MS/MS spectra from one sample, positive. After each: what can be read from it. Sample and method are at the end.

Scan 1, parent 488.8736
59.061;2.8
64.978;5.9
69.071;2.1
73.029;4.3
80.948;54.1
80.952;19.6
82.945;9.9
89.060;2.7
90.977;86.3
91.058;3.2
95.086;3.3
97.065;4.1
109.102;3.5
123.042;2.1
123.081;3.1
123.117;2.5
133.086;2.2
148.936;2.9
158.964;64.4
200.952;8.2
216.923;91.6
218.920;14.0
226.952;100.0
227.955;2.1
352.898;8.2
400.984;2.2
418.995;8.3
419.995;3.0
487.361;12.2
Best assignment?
Reads as inorganic or metal-containing ion. Confidence 0.80. RT = 14.6 min

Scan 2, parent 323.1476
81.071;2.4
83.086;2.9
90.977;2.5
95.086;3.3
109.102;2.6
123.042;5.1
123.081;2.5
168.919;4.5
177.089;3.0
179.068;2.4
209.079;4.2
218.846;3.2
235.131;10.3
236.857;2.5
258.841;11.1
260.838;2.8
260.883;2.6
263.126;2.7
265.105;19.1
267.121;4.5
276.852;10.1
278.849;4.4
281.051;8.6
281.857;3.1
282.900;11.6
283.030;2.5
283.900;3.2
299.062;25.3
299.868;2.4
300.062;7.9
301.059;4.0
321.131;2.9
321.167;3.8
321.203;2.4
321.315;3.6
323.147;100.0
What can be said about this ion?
Precursor loses C2H4O2 to 263.126, C6H10O4 to 177.089. Small ions: 123.081 C8H11O+, 109.102 C8H13+, 95.086 C7H11+, 83.086 C6H11+, 81.071 C6H9+. No formula scored well. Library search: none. RT = 14.6 min

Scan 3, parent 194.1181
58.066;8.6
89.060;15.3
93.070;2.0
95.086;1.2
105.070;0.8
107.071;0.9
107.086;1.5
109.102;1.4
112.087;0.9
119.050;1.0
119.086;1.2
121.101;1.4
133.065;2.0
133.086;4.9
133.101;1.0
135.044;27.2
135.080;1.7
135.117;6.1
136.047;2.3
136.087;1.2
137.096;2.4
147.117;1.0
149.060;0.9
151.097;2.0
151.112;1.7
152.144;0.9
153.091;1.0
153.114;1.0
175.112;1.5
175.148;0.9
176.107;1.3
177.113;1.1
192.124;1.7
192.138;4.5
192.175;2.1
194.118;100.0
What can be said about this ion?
Best ion formula, uncertain: C11H16NO2+. Confidence 0.80. RT = 14.5 min.
Chance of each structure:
(3-carboxyphenyl)methyl-trimethylazanium, C[N+](C)(C)Cc1cccc(C(=O)O)c1 as [M]+ 0.30
(4-carboxyphenyl)methyl-trimethylazanium, C[N+](C)(C)Cc1ccc(C(=O)O)cc1 as [M]+ 0.17
1,3-Benzodioxolylbutanamine, CCC(N)Cc1ccc2c(c1)OCO2 as [M+H]+ 0.07
other 0.46
Peak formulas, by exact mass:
m/z 58.066 C3H8N+
m/z 93.070 C7H9+
m/z 95.086 C7H11+ (C4H5NO2 lost)
m/z 107.086 C8H11+ (C3H5NO2 lost)
m/z 109.102 C8H13+ (C3H3NO2 lost)
m/z 119.086 C9H11+ (C2H5NO2 lost)
m/z 121.101 C9H13+ (C2H3NO2 lost)
m/z 133.065 C9H9O+ (C2H7NO lost)
m/z 135.044 C8H7O2+ (C3H9N lost)
m/z 135.080 C9H11O+ (C2H5NO lost)
m/z 135.117 C10H15+ (CHNO2 lost)
m/z 137.096 C9H13O+ (C2H3NO lost)
m/z 151.112 C10H15O+ (HNCO lost)
m/z 176.107 C11H14NO+ (H2O lost)
m/z 194.118 C11H16NO2+ precursor

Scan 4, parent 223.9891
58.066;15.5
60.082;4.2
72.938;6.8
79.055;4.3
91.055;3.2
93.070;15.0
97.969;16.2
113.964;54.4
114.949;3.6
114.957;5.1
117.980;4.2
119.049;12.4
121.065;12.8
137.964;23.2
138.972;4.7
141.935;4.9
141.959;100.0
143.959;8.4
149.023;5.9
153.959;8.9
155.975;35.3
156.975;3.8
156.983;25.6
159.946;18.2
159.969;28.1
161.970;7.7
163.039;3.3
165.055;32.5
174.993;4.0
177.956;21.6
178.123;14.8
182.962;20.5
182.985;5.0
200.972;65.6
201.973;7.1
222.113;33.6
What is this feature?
Reads as inorganic or metal-containing ion. Confidence 0.80. RT = 14.6 min

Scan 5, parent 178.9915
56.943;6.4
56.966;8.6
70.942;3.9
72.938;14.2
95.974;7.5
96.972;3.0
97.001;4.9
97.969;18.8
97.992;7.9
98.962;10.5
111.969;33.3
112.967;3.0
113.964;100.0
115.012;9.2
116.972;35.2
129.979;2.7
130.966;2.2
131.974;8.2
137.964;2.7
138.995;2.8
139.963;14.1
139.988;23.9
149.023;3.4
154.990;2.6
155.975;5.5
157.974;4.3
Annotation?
Reads as inorganic or metal-containing ion. Confidence 0.80. RT = 14.6 min

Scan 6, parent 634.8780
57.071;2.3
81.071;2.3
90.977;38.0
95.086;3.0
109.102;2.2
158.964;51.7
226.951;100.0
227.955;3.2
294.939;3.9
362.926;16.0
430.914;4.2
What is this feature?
Reads as inorganic or metal-containing ion. Confidence 0.80. RT = 14.5 min

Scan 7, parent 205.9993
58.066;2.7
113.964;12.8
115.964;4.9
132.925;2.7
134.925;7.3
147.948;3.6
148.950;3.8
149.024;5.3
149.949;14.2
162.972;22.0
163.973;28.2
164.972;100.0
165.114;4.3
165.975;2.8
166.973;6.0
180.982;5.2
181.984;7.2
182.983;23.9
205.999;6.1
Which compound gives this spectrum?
Reads as inorganic or metal-containing ion. Confidence 0.80. RT = 14.6 min

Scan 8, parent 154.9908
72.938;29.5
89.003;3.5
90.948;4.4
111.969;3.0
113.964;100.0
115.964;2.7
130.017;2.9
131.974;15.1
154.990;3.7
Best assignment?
Reads as inorganic or metal-containing ion. Confidence 0.80. RT = 14.6 min

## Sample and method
MS platform: Q Exactive HF-X
Method: positive mode, MS2, Q Exactive HF-X
Run type: blank
Dataset: DOM Interlab-LCMS 2021 - lab 18
